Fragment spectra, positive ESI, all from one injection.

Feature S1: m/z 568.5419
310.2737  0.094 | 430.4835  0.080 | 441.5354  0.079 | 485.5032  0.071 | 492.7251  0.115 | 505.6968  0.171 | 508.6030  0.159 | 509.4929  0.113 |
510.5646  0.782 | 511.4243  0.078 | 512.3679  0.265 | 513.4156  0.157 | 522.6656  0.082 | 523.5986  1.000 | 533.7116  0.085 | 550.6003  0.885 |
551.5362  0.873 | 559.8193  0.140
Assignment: Likely inorganic or metal-containing ion. tR 52.3 min.

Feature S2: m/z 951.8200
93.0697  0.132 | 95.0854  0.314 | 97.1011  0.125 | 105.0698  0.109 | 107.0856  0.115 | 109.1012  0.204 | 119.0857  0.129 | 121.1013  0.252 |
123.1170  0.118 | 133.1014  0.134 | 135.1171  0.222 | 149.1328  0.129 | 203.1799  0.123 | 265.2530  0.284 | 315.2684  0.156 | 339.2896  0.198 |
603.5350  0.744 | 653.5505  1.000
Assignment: By mass alone: 149.1328 C11H17+, 135.1171 C10H15+, 133.1014 C10H13+, 123.1170 C9H15+, 121.1013 C9H13+, 119.0857 C9H11+, 109.1012 C8H13+, 107.0856 C8H11+, 105.0698 C8H9+, 97.1011 C7H13+, 95.0854 C7H11+, 93.0697 C7H9+. Formula: undetermined. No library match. tR 71.2 min.

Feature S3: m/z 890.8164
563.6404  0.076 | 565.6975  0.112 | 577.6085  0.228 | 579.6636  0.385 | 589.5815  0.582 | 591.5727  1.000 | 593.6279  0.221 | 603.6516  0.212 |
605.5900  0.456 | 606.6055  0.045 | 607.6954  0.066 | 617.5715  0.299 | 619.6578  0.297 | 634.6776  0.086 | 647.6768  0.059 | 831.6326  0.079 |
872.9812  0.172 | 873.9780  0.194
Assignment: Ion formula probably C56H108NO6+. tR 72.0 min.
Assigned peaks: m/z 617.5715 C37H77O6+; m/z 605.5900 C40H77O3+; m/z 591.5727 C39H75O3+

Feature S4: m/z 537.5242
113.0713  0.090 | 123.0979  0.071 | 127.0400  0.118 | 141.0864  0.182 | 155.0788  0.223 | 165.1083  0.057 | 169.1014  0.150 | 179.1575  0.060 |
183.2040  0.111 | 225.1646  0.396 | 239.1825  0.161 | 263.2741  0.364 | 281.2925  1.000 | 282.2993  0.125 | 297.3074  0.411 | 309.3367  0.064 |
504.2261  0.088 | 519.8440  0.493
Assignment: By mass alone: 169.1014 C13H13+, 113.0713 C5H9N2O+. Formula: undetermined. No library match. tR 63.4 min.

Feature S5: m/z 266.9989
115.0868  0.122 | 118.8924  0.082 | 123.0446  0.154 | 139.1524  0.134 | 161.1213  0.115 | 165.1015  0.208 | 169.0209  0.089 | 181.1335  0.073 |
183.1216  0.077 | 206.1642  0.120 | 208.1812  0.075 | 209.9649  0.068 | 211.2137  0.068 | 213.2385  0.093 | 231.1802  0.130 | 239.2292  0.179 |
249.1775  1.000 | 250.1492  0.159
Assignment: Formula: undetermined. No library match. tR 61.9 min.

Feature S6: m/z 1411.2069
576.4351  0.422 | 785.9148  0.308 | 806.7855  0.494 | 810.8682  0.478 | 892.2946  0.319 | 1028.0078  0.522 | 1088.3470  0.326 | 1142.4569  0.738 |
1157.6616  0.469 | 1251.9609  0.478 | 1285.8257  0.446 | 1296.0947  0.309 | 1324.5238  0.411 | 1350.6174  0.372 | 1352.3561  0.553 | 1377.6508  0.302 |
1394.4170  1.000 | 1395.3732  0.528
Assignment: Ion formula probably C98H156NO4+. Another ion of the same compound would help confirm this. Much of the strong signal is not assigned to this ion. tR 72.0 min.

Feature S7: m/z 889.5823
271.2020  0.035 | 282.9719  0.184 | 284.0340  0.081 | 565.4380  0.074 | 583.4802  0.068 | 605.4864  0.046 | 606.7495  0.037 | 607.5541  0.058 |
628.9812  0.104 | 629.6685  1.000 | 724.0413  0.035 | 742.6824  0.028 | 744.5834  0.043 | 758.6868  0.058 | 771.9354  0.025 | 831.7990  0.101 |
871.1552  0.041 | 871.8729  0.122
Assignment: Ion formula probably C47H86O13P+. Another ion of the same compound would help confirm this. Much of the strong signal is not assigned to this ion. tR 51.8 min.

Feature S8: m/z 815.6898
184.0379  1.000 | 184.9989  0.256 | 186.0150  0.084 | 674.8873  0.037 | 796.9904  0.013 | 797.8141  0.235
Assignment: Tentatively the lipid SM 42:2;O2 (C47H93N2O6P, [M+H]+). The selected precursor is its M+2 isotope peak. tR 63.8 min.

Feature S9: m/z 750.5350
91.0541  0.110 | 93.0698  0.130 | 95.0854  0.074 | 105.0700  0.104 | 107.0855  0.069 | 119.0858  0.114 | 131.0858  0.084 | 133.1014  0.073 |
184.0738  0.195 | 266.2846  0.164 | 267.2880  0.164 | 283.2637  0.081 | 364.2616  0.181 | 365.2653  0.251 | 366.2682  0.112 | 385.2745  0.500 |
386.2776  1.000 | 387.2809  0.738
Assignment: By mass alone: 133.1014 C10H13+, 131.0858 C10H11+, 119.0858 C9H11+, 107.0855 C8H11+, 105.0700 C8H9+, 95.0854 C7H11+, 93.0698 C7H9+, 91.0541 C7H7+. Formula: undetermined. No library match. tR 54.9 min.

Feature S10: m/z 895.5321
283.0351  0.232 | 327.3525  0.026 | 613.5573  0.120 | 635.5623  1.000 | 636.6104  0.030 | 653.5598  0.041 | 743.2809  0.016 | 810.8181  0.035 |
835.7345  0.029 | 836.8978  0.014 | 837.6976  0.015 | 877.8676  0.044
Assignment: Likely formula C46H81O13P ([M+Na]+, ion C46H81NaO13P+). Class: Glycerophospholipids. This scan alone may not settle the call. tR 46.8 min.
Assigned peaks: m/z 635.5623 C40H75O5+; m/z 613.5573 C41H73O3+; m/z 283.0351 C10H13NaO6P+

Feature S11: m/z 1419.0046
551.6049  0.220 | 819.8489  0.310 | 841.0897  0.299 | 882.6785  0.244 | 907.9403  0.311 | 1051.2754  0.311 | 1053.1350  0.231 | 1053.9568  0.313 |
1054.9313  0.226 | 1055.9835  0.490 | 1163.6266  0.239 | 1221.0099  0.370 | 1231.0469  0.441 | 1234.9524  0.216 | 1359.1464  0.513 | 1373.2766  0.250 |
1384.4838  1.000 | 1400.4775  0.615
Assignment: Ion formula probably C77H146NO17P2+. This scan alone may not settle the call. tR 65.9 min.

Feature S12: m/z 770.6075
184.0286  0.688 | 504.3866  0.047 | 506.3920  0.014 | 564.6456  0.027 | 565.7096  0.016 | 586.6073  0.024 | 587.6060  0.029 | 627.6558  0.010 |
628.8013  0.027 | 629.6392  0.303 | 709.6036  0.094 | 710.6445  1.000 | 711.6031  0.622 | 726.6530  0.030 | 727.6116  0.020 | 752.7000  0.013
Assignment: Ion formula probably C44H85NO7P+. Class: Glycerophospholipids. tR 61.0 min.
Assigned peaks: m/z 711.6031 C43H84O5P+; m/z 184.0286 C8H9O3P+•

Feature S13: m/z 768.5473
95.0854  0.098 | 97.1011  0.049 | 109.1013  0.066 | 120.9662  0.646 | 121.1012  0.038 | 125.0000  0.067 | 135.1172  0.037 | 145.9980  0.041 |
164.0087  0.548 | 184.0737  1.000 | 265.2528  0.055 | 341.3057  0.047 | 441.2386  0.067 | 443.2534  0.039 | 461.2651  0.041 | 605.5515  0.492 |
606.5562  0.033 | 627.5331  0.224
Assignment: By mass alone: 109.1013 C8H13+, 95.0854 C7H11+. Formula: undetermined. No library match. tR 59.4 min.

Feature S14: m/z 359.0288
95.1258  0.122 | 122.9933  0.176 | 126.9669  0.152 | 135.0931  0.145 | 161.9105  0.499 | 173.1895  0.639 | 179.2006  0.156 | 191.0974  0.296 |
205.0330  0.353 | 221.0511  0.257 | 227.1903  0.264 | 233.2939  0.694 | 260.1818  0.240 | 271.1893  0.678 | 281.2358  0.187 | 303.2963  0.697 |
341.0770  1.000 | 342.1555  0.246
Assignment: Formula: undetermined. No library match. tR 50.0 min.

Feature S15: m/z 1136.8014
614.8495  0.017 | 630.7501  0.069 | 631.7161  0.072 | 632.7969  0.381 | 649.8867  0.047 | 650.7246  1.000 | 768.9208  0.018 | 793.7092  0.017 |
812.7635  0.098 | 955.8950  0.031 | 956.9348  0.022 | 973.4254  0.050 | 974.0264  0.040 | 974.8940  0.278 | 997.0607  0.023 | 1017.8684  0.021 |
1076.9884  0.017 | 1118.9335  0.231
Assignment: Ion formula probably C60H114NO18+. This scan alone may not settle the call. tR 60.1 min.

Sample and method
Organism or sample type: Homo sapiens
Acquired on: LTQ Orbitrap Velos
Time: 24 h
Treatment: icMERS-CoV infection
Material: primary lung fibroblasts
Method: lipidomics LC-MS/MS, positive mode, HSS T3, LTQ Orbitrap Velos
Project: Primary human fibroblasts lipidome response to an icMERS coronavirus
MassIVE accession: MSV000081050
